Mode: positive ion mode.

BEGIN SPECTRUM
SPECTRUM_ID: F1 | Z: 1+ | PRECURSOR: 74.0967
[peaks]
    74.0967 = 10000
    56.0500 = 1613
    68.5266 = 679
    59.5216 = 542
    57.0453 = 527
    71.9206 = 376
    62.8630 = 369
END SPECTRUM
Best ion formula, uncertain: C4H12N+. Observed at 6.4 min.

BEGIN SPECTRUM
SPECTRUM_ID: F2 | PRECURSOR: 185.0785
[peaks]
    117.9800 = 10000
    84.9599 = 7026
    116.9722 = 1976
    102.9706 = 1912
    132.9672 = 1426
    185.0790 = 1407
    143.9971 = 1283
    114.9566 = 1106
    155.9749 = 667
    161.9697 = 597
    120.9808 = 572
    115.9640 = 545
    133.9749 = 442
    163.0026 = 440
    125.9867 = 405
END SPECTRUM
Reads as inorganic or metal-containing ion. Estimated probability 0.80. Observed at 6.4 min.

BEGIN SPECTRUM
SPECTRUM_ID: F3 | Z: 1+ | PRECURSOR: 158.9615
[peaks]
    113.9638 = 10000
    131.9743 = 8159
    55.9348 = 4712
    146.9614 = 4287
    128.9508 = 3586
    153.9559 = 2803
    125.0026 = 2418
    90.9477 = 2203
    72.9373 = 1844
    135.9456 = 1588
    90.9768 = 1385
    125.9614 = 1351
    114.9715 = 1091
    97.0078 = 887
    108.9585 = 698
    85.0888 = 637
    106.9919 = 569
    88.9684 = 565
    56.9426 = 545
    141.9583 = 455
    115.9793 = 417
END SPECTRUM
Reads as inorganic or metal-containing ion. Estimated probability 0.80. Observed at 6.4 min.

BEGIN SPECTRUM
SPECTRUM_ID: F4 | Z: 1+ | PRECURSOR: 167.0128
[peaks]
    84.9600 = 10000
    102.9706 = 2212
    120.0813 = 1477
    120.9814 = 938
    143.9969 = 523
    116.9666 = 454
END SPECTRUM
Probably not a sample metabolite as such: calcium adduct ion, CaC5H7N2O2+. Estimated probability 0.86. Observed at 6.4 min.

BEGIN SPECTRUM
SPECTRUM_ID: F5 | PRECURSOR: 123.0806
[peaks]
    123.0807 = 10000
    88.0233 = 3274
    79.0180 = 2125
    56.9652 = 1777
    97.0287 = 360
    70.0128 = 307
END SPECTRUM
Ion C8H11O+, likely [M+H]+ of C8H10O; structure open. Observed at 6.4 min.

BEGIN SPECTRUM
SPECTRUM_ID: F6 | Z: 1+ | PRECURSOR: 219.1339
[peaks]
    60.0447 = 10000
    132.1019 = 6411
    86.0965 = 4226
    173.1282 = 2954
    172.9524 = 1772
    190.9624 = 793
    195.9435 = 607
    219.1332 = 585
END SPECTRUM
[M+H]+ of C9H18N2O4; probably Serylleucine, CC(C)CC(NC(=O)C(N)CO)C(=O)O or a near isomer. Likely class: Carboxylic acids and derivatives. Estimated probability 0.81. Observed at 6.4 min.
Fragment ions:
- 60.0447 C2H6NO+
- 86.0965 C5H12N+
- 132.1019 C6H14NO2+
- 173.1282 C8H17N2O2+
- 219.1332 C9H19N2O4+ (precursor)
Chance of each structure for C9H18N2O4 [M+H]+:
- Serylleucine, CC(C)CC(NC(=O)C(N)CO)C(=O)O (0.32)
- Ser-Ile, CCC(C)C(NC(=O)C(N)CO)C(=O)O (0.05)
- none of these (0.63)

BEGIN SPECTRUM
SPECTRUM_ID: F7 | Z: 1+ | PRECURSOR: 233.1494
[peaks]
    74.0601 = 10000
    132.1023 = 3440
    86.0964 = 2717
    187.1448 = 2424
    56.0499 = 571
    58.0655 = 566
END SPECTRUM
Ion C10H21N2O4+, likely [M+H]+ of C10H20N2O4; structure open. Estimated probability 0.98. Observed at 6.4 min.
Fragment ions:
- 56.0499 C3H6N+
- 58.0655 C3H8N+
- 74.0601 C3H8NO+
- 86.0964 C5H12N+
- 132.1023 C6H14NO2+
- 187.1448 C9H19N2O2+
Chance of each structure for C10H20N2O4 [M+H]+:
- Threonylleucine, CC(C)CC(NC(=O)C(N)C(C)O)C(=O)O (0.30)
- Thr-Ile, CCC(C)C(NC(=O)C(N)C(C)O)C(=O)O (0.10)
- none of these (0.60)

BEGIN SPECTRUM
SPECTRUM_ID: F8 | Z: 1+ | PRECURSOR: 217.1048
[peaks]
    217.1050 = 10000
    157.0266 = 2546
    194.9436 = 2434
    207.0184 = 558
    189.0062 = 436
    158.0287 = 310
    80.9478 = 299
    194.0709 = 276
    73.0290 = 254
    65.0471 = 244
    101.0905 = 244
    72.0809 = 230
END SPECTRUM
Not annotated. Observed at 6.5 min.

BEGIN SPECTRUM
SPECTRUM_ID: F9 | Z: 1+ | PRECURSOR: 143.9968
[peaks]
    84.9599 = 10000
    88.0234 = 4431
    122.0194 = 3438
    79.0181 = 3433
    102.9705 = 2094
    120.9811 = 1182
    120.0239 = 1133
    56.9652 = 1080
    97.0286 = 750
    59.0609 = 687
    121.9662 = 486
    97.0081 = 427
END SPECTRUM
Reads as inorganic or metal-containing ion. This scan alone may not settle the call. Estimated probability 0.78. Observed at 6.5 min.

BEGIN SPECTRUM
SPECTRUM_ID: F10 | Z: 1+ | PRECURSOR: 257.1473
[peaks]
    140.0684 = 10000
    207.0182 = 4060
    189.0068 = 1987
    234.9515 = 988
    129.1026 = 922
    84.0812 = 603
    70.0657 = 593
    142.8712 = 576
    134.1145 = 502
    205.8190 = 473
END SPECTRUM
Unknown. Observed at 6.5 min.

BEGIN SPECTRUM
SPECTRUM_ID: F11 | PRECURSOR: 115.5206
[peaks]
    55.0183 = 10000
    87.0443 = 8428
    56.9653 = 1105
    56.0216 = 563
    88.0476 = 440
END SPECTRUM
No annotation. Observed at 6.5 min.

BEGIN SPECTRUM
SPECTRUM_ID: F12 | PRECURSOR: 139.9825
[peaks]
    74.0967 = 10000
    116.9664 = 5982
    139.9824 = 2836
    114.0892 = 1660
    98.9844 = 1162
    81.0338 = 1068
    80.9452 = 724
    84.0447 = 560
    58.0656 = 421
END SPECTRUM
Reads as inorganic or metal-containing ion. Estimated probability 0.80. Observed at 6.5 min.

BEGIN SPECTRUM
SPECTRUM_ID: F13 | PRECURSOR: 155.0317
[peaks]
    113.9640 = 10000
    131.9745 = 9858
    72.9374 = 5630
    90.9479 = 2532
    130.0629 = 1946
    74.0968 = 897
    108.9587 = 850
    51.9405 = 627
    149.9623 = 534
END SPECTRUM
Reads as inorganic or metal-containing ion. Estimated probability 0.80. Observed at 6.5 min.

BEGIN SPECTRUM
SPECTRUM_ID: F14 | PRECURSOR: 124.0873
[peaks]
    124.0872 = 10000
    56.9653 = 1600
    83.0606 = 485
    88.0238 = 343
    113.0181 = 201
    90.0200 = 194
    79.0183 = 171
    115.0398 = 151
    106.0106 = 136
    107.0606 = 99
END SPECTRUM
Best ion formula, uncertain: C6H10N3+. This ion alone may not settle the call. Observed at 6.5 min.

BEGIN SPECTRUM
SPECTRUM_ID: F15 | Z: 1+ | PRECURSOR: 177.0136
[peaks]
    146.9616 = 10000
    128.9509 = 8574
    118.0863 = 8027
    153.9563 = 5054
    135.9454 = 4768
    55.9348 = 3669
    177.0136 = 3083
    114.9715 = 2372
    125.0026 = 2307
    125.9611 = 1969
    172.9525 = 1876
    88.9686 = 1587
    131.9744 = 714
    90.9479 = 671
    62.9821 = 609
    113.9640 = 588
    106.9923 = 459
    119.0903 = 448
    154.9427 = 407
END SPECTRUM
Reads as inorganic or metal-containing ion. Estimated probability 0.80. Observed at 6.5 min.

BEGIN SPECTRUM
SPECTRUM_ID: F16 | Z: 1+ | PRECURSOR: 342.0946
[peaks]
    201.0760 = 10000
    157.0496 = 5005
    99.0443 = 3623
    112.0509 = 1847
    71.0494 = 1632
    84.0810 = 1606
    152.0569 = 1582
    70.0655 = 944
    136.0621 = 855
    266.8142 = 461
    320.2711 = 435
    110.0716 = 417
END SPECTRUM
Mass differences fit C2H8NO4P to 201.0760. Observed at 6.5 min.

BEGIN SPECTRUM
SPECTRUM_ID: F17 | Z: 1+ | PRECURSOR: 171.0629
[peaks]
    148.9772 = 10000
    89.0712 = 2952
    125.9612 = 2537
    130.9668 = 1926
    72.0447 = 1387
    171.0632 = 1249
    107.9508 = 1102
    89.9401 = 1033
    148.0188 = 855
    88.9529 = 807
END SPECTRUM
Best ion formula, uncertain: C6H12NaO4+. This spectrum alone may not be enough to confirm it. Some main peaks are unassigned, so the spectrum may be mixed. Observed at 6.5 min.

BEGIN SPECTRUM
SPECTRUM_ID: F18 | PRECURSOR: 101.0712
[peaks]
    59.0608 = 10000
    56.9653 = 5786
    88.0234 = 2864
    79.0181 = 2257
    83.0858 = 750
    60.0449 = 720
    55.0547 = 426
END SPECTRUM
Best ion formula, uncertain: C4H9N2O+. This ion alone may not settle the call. Some main peaks are unassigned, so the spectrum may be mixed. Observed at 6.6 min.

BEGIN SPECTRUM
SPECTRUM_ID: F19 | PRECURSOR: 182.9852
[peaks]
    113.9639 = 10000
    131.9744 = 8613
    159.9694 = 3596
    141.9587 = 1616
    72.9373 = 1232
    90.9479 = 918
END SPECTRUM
Reads as inorganic or metal-containing ion. Estimated probability 0.80. Observed at 6.6 min.

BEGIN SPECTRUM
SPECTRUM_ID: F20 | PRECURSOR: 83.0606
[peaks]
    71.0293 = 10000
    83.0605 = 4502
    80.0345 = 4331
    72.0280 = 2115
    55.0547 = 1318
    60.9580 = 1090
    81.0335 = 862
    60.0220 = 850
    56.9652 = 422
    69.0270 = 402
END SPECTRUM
Ion C4H7N2+, likely [M+H]+ of C4H6N2; structure open. Some main peaks are unassigned, so the spectrum may be mixed. Observed at 6.6 min.

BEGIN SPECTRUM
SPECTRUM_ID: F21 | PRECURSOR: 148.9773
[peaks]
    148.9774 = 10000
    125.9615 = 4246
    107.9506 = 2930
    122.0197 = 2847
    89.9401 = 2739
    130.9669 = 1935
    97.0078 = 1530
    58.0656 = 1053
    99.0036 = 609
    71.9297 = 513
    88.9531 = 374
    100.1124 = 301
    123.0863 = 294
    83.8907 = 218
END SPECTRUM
Reads as inorganic or metal-containing ion. Estimated probability 0.80. Observed at 6.6 min.

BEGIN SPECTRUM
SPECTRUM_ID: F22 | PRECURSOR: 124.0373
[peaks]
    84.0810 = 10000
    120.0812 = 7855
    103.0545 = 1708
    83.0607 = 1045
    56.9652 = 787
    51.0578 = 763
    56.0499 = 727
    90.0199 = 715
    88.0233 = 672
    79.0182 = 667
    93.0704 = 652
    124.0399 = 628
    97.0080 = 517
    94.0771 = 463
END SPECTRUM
Unassigned. Observed at 6.6 min.

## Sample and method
Method: positive mode, data-dependent MS2, Q Exactive
Run type: pooled QC
Project: Metabolomics Workbench ST000288 - GNPS - Metabolomic profiling of AML Cell Lines
Repository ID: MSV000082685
